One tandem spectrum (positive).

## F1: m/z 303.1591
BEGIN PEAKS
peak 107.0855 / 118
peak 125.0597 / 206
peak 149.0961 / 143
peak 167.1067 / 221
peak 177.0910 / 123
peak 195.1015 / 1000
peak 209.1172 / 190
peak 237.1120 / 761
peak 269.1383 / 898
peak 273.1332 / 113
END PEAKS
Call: The ion is C18H23O4+. A better scan would help confirm this. Confidence 0.97. Observed at 428 s.
Peaks: m/z 237.1120 C13H17O4+ (loss of C5H6); m/z 209.1172 C12H17O3+ (loss of C6H6O); m/z 195.1015 C11H15O3+; m/z 177.0910 C11H13O2+; m/z 167.1067 C10H15O2+; m/z 149.0961 C10H13O+; m/z 125.0597 C7H9O2+; m/z 107.0855 C8H11+

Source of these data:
Mass spectrometer: Orbitrap Fusion Lumos
Study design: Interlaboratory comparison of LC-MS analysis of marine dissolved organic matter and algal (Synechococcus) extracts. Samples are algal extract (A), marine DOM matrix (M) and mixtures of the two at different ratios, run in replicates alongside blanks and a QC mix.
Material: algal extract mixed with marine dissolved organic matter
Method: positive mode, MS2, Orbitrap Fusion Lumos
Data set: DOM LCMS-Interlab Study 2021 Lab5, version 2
